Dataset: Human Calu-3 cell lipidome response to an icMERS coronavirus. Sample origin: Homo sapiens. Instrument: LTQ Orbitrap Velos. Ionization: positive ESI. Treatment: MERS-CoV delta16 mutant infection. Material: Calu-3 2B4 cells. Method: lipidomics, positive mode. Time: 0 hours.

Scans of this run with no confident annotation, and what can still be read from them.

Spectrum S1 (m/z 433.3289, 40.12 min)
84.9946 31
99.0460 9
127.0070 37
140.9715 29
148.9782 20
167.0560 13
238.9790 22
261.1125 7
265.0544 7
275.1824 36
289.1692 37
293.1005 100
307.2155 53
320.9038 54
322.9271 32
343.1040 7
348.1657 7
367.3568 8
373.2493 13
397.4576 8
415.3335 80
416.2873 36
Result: Best ion formula, uncertain: C27H45O4+. A better scan would help confirm this. Some main peaks are unassigned, so the spectrum may be mixed.

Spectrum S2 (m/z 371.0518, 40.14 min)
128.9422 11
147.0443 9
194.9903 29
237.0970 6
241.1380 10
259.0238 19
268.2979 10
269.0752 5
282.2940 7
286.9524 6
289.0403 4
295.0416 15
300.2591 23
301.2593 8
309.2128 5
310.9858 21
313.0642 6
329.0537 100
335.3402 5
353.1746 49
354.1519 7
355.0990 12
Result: Likely metal adduct ion. A better scan would help confirm this.

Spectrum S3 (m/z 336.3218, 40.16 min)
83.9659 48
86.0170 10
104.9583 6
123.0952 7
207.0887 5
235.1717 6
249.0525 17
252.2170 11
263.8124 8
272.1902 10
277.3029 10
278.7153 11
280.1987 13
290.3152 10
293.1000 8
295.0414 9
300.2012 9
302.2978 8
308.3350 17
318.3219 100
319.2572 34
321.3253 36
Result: Best ion formula, uncertain: C20H43NNaO+. Another ion of the same compound would help confirm this.

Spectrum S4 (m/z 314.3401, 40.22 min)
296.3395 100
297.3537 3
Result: Best ion formula, uncertain: C20H44NO+. A better scan would help confirm this.

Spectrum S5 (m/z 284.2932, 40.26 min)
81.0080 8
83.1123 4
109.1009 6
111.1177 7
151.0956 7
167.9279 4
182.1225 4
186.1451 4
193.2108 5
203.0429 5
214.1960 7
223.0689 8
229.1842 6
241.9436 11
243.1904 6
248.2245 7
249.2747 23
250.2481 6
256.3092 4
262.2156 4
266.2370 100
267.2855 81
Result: Best ion formula, uncertain: C18H38NO+. Some main peaks are unassigned, so the spectrum may be mixed.

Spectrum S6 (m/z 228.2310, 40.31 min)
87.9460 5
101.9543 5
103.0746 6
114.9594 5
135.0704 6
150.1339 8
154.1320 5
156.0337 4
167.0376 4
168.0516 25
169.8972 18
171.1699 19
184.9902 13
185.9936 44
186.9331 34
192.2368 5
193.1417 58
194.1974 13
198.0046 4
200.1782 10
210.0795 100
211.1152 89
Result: Best ion formula, uncertain: C14H30NO+. A better scan would help confirm this. Some main peaks are unassigned, so the spectrum may be mixed.

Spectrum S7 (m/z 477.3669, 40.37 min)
122.9723 4
189.0998 5
269.1935 4
319.2221 4
321.0861 7
349.3961 3
351.1248 3
356.2790 3
391.9655 9
392.9644 10
403.4242 5
415.4643 4
417.3517 16
419.2586 11
420.3251 6
433.7761 6
435.2351 8
436.1821 7
441.3880 10
459.3314 100 C28H45NO4+•
460.3921 43
461.8085 7
Result: Best ion formula, uncertain: C28H49N2O4+. A better scan would help confirm this.

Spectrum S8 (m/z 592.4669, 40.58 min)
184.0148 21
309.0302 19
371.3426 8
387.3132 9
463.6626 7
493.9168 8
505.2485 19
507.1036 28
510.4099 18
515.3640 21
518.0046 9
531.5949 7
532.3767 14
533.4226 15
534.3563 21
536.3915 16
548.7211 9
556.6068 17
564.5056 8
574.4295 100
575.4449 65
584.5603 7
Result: Composition C32H67NO6P+; not identified further. A better scan would help confirm this.

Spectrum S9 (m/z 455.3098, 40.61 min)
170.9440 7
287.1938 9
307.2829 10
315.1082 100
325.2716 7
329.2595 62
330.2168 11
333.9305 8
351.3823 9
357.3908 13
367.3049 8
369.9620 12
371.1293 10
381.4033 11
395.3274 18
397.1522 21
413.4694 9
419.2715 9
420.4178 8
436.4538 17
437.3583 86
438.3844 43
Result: Best ion formula, uncertain: C27H44NaO4+. A better scan would help confirm this.

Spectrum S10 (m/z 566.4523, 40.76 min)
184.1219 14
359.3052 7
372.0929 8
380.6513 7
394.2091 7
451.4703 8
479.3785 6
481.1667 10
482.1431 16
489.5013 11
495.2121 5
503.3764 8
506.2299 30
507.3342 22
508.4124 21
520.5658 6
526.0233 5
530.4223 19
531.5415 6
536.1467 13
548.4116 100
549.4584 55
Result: Composition C30H65NO6P+; not identified further. A better scan would help confirm this. Some main peaks are unassigned, so the spectrum may be mixed.

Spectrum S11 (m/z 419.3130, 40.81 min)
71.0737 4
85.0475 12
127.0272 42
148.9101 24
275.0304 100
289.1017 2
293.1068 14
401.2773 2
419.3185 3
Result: Best ion formula, uncertain: C26H43O4+. A better scan would help confirm this. Some main peaks are unassigned, so the spectrum may be mixed.

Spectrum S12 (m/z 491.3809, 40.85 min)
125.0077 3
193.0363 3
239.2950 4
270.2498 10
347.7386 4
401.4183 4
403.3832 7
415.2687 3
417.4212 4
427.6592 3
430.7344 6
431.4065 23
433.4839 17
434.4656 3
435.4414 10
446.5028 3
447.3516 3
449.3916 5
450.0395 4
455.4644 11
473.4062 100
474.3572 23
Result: Best ion formula, uncertain: C29H51N2O4+. A better scan would help confirm this. Some main peaks are unassigned, so the spectrum may be mixed.

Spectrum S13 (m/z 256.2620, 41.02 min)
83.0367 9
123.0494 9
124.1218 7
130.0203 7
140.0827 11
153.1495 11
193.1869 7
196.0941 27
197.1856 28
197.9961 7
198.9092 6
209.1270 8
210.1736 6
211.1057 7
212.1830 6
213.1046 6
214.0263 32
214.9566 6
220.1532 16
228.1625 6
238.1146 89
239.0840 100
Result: Best ion formula, uncertain: C16H34NO+. Some main peaks are unassigned, so the spectrum may be mixed.

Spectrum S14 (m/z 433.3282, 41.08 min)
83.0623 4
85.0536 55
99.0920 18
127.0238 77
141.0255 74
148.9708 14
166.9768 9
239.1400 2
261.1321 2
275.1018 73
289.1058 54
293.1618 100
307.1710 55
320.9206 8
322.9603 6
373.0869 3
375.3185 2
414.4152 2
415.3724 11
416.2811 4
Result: Best ion formula, uncertain: C27H45O4+. A better scan would help confirm this. Some main peaks are unassigned, so the spectrum may be mixed.

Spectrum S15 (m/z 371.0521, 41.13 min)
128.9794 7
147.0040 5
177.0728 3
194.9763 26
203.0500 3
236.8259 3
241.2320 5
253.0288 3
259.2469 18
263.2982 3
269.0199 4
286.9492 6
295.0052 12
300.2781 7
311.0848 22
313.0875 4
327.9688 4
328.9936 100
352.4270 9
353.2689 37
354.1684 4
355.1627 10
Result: Likely metal adduct ion. A better scan would help confirm this.

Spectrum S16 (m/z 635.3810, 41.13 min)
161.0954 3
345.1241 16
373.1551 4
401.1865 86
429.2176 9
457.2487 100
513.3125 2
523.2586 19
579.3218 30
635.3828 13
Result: Mass differences fit C4H8 to 579.3218. Formula candidates: C39H56O5P+ (score 0.32, explains 100%).

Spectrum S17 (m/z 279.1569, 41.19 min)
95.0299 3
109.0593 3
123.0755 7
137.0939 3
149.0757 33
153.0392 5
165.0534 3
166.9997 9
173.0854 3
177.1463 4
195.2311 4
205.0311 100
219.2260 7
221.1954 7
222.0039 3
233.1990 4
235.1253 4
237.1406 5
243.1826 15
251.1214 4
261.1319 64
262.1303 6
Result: Composition C16H23O4+; not identified further. A better scan would help confirm this. Some main peaks are unassigned, so the spectrum may be mixed.

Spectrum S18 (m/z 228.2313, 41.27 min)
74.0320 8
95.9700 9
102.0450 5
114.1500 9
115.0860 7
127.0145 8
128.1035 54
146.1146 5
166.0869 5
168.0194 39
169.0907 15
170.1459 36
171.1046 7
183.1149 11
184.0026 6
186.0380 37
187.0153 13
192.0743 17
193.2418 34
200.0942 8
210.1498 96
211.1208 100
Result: Best ion formula, uncertain: C14H30NO+. A better scan would help confirm this. Some main peaks are unassigned, so the spectrum may be mixed.

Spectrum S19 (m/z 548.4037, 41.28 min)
155.0099 6 C3H8O5P+
210.1846 10 C13H24NO+
211.1884 3
227.2108 4
376.3926 100 C26H50N+ (loss of C3H9O6P)
394.4028 48 C26H52NO+ (loss of C3H7O5P)
474.3688 14 C26H53NO4P+ (loss of C3H6O2)
530.3951 24 C29H57NO5P+ (loss of H2O)
548.4043 26 precursor
Result: Probably LPE O-24:2, C29H58NO6P, as [M+H]+. A better scan would help confirm this.

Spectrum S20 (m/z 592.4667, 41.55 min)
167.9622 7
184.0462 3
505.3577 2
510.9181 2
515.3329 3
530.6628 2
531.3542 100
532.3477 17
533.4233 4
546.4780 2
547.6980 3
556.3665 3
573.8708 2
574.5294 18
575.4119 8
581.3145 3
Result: Composition C32H67NO6P+; not identified further. A better scan would help confirm this. Some main peaks are unassigned, so the spectrum may be mixed.

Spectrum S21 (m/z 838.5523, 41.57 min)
184.0918 2
208.0721 3
437.2964 37
469.6627 3
509.3614 100 C33H49O4+
527.3333 7
528.1945 2
561.2832 3
652.5992 3
653.6609 67
680.5833 2
735.0592 4
740.7961 4
751.4183 4
753.3743 4
754.2479 8
779.7047 13
780.6638 5
795.1014 6
802.5946 2
820.7487 23
821.6877 6
Result: Best ion formula, uncertain: C46H81NO10P+. A better scan would help confirm this.

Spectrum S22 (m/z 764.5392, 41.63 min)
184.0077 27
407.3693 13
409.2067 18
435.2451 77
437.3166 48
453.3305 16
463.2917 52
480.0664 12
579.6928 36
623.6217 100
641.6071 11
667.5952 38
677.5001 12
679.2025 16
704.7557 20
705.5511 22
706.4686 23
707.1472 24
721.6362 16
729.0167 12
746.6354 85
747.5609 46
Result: Best ion formula, uncertain: C40H79NO10P+.
